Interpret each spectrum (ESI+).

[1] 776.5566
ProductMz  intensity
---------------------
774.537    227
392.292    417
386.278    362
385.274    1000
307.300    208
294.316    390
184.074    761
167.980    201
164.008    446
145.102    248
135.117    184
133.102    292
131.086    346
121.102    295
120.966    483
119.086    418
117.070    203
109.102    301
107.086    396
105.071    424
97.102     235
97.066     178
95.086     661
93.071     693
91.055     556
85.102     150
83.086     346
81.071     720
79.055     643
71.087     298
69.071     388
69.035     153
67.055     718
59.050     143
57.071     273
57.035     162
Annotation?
Best ion formula, uncertain: C45H79NO7P+. It comes off at 968 s.
Peaks: m/z 392.292 C20H43NO4P+ | m/z 307.300 C21H39O+ | m/z 294.316 C20H40N+ | m/z 184.074 C5H15NO4P+ | m/z 145.102 C11H13+ | m/z 135.117 C10H15+ | m/z 133.102 C10H13+ | m/z 131.086 C10H11+ | m/z 121.102 C9H13+ | m/z 119.086 C9H11+ | m/z 117.070 C9H9+ | m/z 109.102 C8H13+ | m/z 107.086 C8H11+ | m/z 105.071 C8H9+ | m/z 97.102 C7H13+ | m/z 97.066 C6H9O+ | m/z 95.086 C7H11+ | m/z 93.071 C7H9+ | m/z 91.055 C7H7+ | m/z 85.102 C6H13+ | m/z 83.086 C6H11+ | m/z 81.071 C6H9+ | m/z 79.055 C6H7+ | m/z 71.087 C5H11+ | m/z 69.071 C5H9+ | m/z 69.035 C4H5O+ | m/z 67.055 C5H7+ | m/z 59.050 C3H7O+ | m/z 57.071 C4H9+ | m/z 57.035 C3H5O+

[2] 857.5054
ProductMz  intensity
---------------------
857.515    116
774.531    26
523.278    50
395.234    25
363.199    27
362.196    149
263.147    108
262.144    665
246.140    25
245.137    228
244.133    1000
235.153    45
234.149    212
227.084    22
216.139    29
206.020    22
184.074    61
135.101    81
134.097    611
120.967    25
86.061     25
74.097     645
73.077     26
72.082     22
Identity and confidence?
Small ions: 134.097 C9H12N+, 74.097 C4H12N+. It comes off at 969 s.

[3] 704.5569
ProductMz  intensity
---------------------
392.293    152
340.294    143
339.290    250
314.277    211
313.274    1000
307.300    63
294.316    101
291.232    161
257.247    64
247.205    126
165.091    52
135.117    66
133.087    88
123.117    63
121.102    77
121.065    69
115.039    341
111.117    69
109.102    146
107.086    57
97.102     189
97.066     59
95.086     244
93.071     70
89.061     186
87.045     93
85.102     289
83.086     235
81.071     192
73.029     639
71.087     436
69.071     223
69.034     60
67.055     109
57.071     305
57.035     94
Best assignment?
Probably PE O-34:1, C39H78NO7P, as [M+H]+. It comes off at 969 s.
Peaks: m/z 392.293 C20H43NO4P+ | m/z 339.290 C21H39O3+ | m/z 313.274 C19H37O3+ | m/z 307.300 C21H39O+ | m/z 294.316 C20H40N+ | m/z 291.232 C19H31O2+ | m/z 257.247 C16H33O2+ | m/z 247.205 C17H27O+ | m/z 165.091 C10H13O2+ | m/z 135.117 C10H15+ | m/z 123.117 C9H15+ | m/z 121.102 C9H13+ | m/z 121.065 C8H9O+ | m/z 115.039 C5H7O3+ | m/z 111.117 C8H15+ | m/z 109.102 C8H13+ | m/z 107.086 C8H11+ | m/z 97.102 C7H13+ | m/z 97.066 C6H9O+ | m/z 95.086 C7H11+ | m/z 93.071 C7H9+ | m/z 87.045 C4H7O2+ | m/z 85.102 C6H13+ | m/z 83.086 C6H11+ | m/z 81.071 C6H9+ | m/z 73.029 C3H5O2+ | m/z 71.087 C5H11+ | m/z 69.071 C5H9+ | m/z 69.034 C4H5O+ | m/z 67.055 C5H7+ | m/z 57.071 C4H9+ | m/z 57.035 C3H5O+

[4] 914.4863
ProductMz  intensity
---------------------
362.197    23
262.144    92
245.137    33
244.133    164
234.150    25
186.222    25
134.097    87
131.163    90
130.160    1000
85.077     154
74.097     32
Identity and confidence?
Small ions: 134.097 C9H12N+, 130.160 C8H20N+, 85.077 C4H9N2+. It comes off at 969 s.

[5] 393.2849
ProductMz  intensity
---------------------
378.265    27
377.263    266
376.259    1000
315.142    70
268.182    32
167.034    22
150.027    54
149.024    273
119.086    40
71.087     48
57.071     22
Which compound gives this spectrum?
Best ion formula, uncertain: C21H37N4O3+. It comes off at 970 s.
Chance of each structure for C21H33N3O3 [M+NH4]+: 0.25 CC(C)(C)C(=O)Nc1cc(NC(=O)C(C)(C)C)cc(NC(=O)C(C)(C)C)c1 | 0.75 something else
Peaks: m/z 376.259 C21H34N3O3+ (NH3 lost) | m/z 149.024 C8H5O3+ | m/z 71.087 C5H11+

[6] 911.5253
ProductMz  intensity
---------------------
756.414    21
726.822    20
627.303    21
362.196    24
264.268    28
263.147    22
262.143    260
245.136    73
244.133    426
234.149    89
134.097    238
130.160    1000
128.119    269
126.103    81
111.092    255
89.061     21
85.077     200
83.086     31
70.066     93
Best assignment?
Small ions: 134.097 C9H12N+, 130.160 C8H20N+, 111.092 C6H11N2+, 85.077 C4H9N2+, 70.066 C4H8N+. It comes off at 971 s.

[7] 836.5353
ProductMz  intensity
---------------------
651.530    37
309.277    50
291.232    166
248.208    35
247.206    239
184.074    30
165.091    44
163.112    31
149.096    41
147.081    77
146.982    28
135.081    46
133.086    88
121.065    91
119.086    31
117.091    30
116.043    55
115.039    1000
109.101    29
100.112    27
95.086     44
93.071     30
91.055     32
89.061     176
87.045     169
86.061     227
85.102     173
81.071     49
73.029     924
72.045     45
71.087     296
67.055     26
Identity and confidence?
Small ions: 115.039 C5H7O3+, 89.061 C4H9O2+, 87.045 C4H7O2+, 86.061 C4H8NO+, 85.102 C6H13+, 73.029 C3H5O2+, 71.087 C5H11+. Possible markers: 89.061 (polyethylene glycol unit). It comes off at 972 s.

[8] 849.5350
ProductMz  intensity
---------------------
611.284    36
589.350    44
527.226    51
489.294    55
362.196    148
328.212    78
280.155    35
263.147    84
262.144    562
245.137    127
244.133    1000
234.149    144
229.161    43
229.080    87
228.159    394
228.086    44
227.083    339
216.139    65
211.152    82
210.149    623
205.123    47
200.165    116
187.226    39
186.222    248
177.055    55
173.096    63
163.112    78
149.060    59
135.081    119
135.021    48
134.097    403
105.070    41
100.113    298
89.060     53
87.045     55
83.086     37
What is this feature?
Small ions: 134.097 C9H12N+, 100.113 C6H14N+, 89.060 C4H9O2+, 87.045 C4H7O2+. It comes off at 975 s.

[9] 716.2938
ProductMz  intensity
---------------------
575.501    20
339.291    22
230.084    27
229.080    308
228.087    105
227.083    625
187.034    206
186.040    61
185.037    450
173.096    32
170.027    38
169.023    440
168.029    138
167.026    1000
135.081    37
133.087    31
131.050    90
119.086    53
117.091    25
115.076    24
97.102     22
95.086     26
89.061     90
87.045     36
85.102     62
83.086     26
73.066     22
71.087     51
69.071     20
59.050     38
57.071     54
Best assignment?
Small ions: 119.086 C9H11+, 89.061 C4H9O2+, 85.102 C6H13+, 71.087 C5H11+, 57.071 C4H9+. It comes off at 978 s.

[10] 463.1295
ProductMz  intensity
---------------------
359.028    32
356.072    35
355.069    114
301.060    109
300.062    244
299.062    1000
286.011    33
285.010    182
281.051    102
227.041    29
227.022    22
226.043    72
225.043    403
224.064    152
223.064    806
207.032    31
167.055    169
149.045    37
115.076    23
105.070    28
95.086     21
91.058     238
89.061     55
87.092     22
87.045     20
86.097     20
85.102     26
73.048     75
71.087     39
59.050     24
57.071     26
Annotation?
Small ions: 89.061 C4H9O2+. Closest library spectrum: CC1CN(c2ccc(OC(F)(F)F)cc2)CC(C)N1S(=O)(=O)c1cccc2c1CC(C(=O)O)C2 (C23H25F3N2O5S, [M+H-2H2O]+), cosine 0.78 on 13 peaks; too weak to name it. It comes off at 982 s.

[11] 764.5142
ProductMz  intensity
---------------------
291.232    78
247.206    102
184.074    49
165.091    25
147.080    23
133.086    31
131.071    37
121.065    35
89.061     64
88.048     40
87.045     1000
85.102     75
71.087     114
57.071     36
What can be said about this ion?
[M+NH4]+ of C39H70O13; best candidate, uncertain: CCCCCCCCCc1ccc(OCCOCCOCCOCCOCCOCCOCCOCCOCCOCCOCCOC(C)=O)cc1. It comes off at 982 s.
Chance of each structure for C39H70O13 [M+NH4]+: 0.66 CCCCCCCCCc1ccc(OCCOCCOCCOCCOCCOCCOCCOCCOCCOCCOCCOC(C)=O)cc1 | 0.34 something else
Peaks: m/z 291.232 C19H31O2+ | m/z 247.206 C17H27O+ | m/z 89.061 C4H9O2+ | m/z 87.045 C4H7O2+ | m/z 85.102 C6H13+ | m/z 71.087 C5H11+

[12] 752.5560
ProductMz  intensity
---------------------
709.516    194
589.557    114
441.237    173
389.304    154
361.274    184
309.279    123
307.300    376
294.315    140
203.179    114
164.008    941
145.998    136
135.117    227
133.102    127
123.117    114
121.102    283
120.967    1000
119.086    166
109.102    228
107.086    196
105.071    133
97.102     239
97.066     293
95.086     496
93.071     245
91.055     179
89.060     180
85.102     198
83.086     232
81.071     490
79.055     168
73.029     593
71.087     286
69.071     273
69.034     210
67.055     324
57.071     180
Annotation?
Best ion formula, uncertain: C41H80NNaO7P+. Class: Glycerophospholipids. This scan alone may not settle the call. It comes off at 983 s.
Peaks: m/z 709.516 C39H75NaO7P+ (C2H5N lost) | m/z 441.237 C21H39NaO6P+ | m/z 294.315 C20H40N+ | m/z 203.179 C15H23+ | m/z 164.008 C2H8NNaO4P+ | m/z 145.998 C2H6NNaO3P+ | m/z 135.117 C10H15+ | m/z 133.102 C10H13+ | m/z 123.117 C9H15+ | m/z 121.102 C9H13+ | m/z 119.086 C9H11+ | m/z 109.102 C8H13+ | m/z 107.086 C8H11+ | m/z 105.071 C8H9+ | m/z 97.102 C7H13+ | m/z 97.066 C6H9O+ | m/z 95.086 C7H11+ | m/z 93.071 C7H9+ | m/z 91.055 C7H7+ | m/z 85.102 C6H13+ | m/z 83.086 C6H11+ | m/z 81.071 C6H9+ | m/z 79.055 C6H7+ | m/z 73.029 C3H5O2+ | m/z 71.087 C5H11+ | m/z 69.071 C5H9+ | m/z 69.034 C4H5O+ | m/z 67.055 C5H7+ | m/z 57.071 C4H9+

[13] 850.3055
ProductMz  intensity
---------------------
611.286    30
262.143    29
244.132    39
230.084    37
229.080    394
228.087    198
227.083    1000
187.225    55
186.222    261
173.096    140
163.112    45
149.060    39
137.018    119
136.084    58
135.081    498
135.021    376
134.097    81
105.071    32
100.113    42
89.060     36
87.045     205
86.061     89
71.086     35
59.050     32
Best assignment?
Small ions: 134.097 C9H12N+, 87.045 C4H7O2+, 86.061 C4H8NO+. It comes off at 983 s.

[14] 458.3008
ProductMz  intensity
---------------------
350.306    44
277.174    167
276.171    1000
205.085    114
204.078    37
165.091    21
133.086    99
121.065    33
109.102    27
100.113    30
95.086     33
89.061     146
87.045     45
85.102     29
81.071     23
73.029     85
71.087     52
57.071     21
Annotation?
Small ions: 89.061 C4H9O2+, 73.029 C3H5O2+, 71.087 C5H11+. Tentative formulas, best first: C26H40N3O4+ 0.23. It comes off at 985 s.

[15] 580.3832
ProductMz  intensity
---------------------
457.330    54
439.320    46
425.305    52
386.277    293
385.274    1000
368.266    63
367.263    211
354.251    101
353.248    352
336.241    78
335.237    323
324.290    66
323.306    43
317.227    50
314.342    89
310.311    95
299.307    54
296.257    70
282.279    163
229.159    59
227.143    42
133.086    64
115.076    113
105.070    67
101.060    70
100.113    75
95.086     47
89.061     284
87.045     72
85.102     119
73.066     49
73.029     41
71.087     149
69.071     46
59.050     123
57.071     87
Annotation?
Best ion formula, uncertain: C32H54NO8+. It comes off at 988 s.
Peaks: m/z 457.330 C29H45O4+ | m/z 439.320 C29H43O3+ | m/z 385.274 C25H37O3+ | m/z 324.290 C20H38NO2+ | m/z 317.227 C24H29+ | m/z 314.342 C20H44NO+ | m/z 310.311 C20H40NO+ | m/z 282.279 C18H36NO+ | m/z 229.159 C16H21O+ | m/z 227.143 C16H19O+ | m/z 115.076 C6H11O2+ | m/z 105.070 C8H9+ | m/z 101.060 C5H9O2+ | m/z 95.086 C7H11+ | m/z 87.045 C4H7O2+ | m/z 85.102 C6H13+ | m/z 73.066 C4H9O+ | m/z 73.029 C3H5O2+ | m/z 71.087 C5H11+ | m/z 69.071 C5H9+ | m/z 59.050 C3H7O+ | m/z 57.071 C4H9+

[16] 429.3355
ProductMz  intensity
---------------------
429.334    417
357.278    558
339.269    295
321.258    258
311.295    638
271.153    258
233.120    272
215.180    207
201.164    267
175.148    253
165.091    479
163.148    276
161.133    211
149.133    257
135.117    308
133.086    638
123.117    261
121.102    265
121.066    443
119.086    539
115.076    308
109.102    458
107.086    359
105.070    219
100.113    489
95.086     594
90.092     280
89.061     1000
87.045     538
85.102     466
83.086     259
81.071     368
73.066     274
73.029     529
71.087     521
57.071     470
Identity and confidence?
Best ion formula, uncertain: C28H45O3+. It comes off at 988 s.
Peaks: m/z 429.334 C28H45O3+ precursor | m/z 357.278 C24H37O2+ (C4H8O lost) | m/z 339.269 C24H35O+ (C4H10O2 lost) | m/z 311.295 C20H39O2+ | m/z 215.180 C16H23+ | m/z 201.164 C15H21+ | m/z 175.148 C13H19+ | m/z 165.091 C10H13O2+ | m/z 163.148 C12H19+ | m/z 161.133 C12H17+ | m/z 149.133 C11H17+ | m/z 135.117 C10H15+ | m/z 123.117 C9H15+ | m/z 121.102 C9H13+ | m/z 121.066 C8H9O+ | m/z 119.086 C9H11+ | m/z 115.076 C6H11O2+ | m/z 109.102 C8H13+ | m/z 107.086 C8H11+ | m/z 105.070 C8H9+ | m/z 95.086 C7H11+ | m/z 87.045 C4H7O2+ | m/z 85.102 C6H13+ | m/z 83.086 C6H11+ | m/z 81.071 C6H9+ | m/z 73.066 C4H9O+ | m/z 73.029 C3H5O2+ | m/z 71.087 C5H11+ | m/z 57.071 C4H9+

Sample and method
Source: Fusarium fujikuroi
Mass spectrometer: Q Exactive
Run details: medium: high-nitrogen ICI medium (60 mM NH4NO3); material: culture extract; treatment: conditioned medium of R. solanacearum ΔrmyA mutant (no ralsolamycin)
Dataset: Fusarium
Tags: Co-Culture 10% ICI 100% ICI
